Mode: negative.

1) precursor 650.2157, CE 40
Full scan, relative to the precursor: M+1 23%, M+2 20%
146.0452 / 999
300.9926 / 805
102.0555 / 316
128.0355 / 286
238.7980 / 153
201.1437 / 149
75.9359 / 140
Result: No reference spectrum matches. No formula scored well. RT 1.6 min.

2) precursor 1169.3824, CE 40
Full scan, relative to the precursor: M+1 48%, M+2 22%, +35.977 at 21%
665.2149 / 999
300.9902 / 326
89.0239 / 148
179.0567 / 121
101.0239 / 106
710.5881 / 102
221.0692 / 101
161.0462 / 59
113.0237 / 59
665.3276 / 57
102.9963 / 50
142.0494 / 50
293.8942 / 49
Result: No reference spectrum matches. No formula scored well. RT 1.6 min.

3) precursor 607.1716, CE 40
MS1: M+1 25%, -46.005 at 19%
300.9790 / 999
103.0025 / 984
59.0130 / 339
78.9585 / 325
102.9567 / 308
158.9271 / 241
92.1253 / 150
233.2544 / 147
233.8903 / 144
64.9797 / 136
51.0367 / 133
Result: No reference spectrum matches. No formula scored well. RT 1.6 min.

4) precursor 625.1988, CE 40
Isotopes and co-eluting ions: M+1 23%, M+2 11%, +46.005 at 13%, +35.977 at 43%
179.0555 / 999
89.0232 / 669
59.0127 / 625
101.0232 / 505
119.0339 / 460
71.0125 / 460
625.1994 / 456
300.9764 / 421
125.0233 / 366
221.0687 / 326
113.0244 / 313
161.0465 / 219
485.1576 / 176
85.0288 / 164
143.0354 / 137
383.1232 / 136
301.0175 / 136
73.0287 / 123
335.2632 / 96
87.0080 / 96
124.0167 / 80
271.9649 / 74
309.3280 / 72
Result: [M-H]- of C25H38O18; a weak lead is COc1ccc(OC2OC(COC3OC(COC4OC(CO)C(O)C(O)C4O)C(O)C(O)C3O)C(O)C(O)C2O)cc1O or something close to it. Confidence 0.51. RT 1.6 min.
Assigned peaks: 59.0127: C2H3O2-; 71.0125: C3H3O2-; 73.0287: C3H5O2-; 85.0288: C4H5O2-; 87.0080: C3H3O3-; 89.0232: C3H5O3-; 101.0232: C4H5O3-; 113.0244: C5H5O3-; 119.0339: C4H7O4-; 125.0233: C6H5O3-; 179.0555: C6H11O6-; 301.0175: C11H9O10-; 625.1994: C25H37O18- precursor

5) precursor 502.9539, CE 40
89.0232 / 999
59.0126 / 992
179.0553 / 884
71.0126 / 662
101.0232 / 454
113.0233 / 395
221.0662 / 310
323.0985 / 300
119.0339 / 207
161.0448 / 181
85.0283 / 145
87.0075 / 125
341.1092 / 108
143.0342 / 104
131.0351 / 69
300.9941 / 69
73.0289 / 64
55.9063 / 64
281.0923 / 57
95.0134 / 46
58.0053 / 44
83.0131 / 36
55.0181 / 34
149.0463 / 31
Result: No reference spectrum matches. No formula scored well. The spectrum may be mixed. RT 1.6 min.

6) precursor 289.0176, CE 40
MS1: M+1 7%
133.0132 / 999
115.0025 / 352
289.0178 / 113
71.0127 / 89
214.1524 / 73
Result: Best ion formula, uncertain: C10H9O10-. Confidence 0.56. RT 1.6 min.
Assigned peaks: 71.0127: C3H3O2-; 115.0025: C4H3O4- (loss of C6H6O6); 133.0132: C4H5O5- (loss of C6H4O5); 289.0178: C10H9O10- precursor
Possible structures for C10H10O10 [M-H]- (probability): O=CCC1(O)CC(=O)OC(C(=O)O)CC(=O)OOC1=O, p=0.10; 1,4,7,10,13-pentaoxacyclopentadecane-2,5,8,11,14-pentone, O=C1COC(=O)COC(=O)COC(=O)COC(=O)CO1, p=0.04; something else, p=0.86

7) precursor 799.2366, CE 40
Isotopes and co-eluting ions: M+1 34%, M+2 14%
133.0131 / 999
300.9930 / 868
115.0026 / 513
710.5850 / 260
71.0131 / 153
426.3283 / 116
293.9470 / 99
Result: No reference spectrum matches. No formula scored well. RT 1.6 min.

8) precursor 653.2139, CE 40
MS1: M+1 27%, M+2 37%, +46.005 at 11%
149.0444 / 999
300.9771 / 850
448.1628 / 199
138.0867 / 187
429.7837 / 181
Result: Best ion formula, uncertain: C23H41O21-. This ion alone may not settle the call. Much of the strong signal is not assigned to this ion. RT 1.6 min.

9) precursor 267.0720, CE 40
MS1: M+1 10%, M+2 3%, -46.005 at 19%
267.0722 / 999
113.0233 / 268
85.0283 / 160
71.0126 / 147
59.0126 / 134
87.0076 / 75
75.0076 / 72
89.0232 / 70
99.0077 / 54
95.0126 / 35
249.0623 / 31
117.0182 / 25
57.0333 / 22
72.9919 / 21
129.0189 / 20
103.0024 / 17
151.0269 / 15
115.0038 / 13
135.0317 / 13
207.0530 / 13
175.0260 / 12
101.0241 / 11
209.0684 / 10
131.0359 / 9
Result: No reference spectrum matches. No formula scored well. Neutral losses: C6H12O6 to 87.0076. RT 1.6 min.

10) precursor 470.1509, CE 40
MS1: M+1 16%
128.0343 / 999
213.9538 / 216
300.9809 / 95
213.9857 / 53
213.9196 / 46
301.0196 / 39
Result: Best ion formula, uncertain: C17H28NO14-. Confidence 0.69. RT 1.6 min.
Assigned peaks: 128.0343: C5H6NO3-

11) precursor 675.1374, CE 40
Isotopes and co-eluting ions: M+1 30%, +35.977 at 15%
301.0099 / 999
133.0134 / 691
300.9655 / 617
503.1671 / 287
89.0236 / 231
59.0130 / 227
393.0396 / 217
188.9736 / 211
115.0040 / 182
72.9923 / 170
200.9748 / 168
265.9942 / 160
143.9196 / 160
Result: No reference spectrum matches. No formula scored well. RT 1.6 min.

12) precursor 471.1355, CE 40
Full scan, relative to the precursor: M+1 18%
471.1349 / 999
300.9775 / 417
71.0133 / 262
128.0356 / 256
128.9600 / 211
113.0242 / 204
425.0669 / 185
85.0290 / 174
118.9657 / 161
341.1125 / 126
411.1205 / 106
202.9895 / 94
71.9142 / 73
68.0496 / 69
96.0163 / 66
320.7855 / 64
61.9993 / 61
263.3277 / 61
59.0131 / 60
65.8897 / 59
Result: Best ion formula, uncertain: C17H27O15-. This scan alone may not settle the call. RT 1.6 min.

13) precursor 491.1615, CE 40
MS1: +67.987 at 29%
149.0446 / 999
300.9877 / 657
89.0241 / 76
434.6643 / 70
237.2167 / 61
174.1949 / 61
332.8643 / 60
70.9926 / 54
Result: Best ion formula, uncertain: C17H31O16-. This scan alone may not settle the call. Confidence 0.77. RT 1.6 min.
Assigned peaks: 89.0241: C3H5O3-; 149.0446: C5H9O5-; 300.9877: C3H9O16- (loss of C14H22)

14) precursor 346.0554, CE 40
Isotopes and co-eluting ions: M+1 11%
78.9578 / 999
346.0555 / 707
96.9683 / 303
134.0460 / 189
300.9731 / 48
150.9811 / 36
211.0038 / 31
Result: Likely adenosine 5'-monophosphate, Nc1ncnc2c1ncn2C1OC(COP(=O)(O)O)C(O)C1O (C10H14N5O7P, [M-H]-). Likely class: Purine nucleotides. Confidence 0.86. RT 1.6 min.
Assigned peaks: 78.9578: O3P- metaphosphate; 96.9683: H2O4P- dihydrogen phosphate; 346.0555: C10H13N5O7P- precursor
Possible structures for C10H14N5O7P [M-H]- (probability): adenosine 5'-monophosphate, Nc1ncnc2c1ncn2C1OC(COP(=O)(O)O)C(O)C1O, p=0.86; something else, p=0.14

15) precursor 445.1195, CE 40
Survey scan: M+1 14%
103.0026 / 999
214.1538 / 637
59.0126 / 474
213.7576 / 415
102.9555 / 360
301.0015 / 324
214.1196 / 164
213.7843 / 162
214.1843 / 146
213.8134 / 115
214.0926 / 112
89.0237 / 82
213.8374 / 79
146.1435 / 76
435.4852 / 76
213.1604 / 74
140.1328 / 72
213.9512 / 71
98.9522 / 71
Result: Best ion formula, uncertain: C15H25O15-. This scan alone may not settle the call. Much of the strong signal is not assigned to this ion. RT 1.6 min.

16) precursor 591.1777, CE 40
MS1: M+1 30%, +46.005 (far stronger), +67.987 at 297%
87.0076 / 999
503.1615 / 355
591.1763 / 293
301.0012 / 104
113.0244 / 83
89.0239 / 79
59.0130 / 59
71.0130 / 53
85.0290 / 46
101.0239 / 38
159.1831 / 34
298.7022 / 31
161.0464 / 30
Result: Best ion formula, uncertain: C21H35O19-. Confidence 0.85. RT 1.6 min.
Assigned peaks: 59.0130: C2H3O2-; 71.0130: C3H3O2-; 85.0290: C4H5O2-; 87.0076: C3H3O3-; 89.0239: C3H5O3-; 113.0244: C5H5O3-; 591.1763: C21H35O19- precursor

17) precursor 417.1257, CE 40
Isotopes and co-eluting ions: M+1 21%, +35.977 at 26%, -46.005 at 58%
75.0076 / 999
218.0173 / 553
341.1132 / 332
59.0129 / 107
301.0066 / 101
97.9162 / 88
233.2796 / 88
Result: Best ion formula, uncertain: C14H25O14-. This scan alone may not settle the call. Confidence 0.70. RT 1.6 min.
Assigned peaks: 59.0129: C2H3O2-; 75.0076: C2H3O3-

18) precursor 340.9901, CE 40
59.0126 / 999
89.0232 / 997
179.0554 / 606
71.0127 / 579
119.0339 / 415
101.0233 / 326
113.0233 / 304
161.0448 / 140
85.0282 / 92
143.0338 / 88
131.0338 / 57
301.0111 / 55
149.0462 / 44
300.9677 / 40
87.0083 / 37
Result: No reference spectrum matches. No formula scored well. The spectrum may be mixed. RT 1.6 min.

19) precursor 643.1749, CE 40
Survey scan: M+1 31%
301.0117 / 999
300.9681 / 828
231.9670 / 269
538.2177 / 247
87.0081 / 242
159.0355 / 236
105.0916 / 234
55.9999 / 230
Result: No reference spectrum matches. No formula scored well. RT 1.6 min.

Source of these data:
Sample origin: Triticum aestivum
Acquired on: Thermo Q Exactive HF-X Orbitrap
Sample metadata: method: negative polarity, C18; material: grain; extract: 80% methanol; strain: Zhoumai 22; cultivar: ZM22; sample source: wheat grains
Study: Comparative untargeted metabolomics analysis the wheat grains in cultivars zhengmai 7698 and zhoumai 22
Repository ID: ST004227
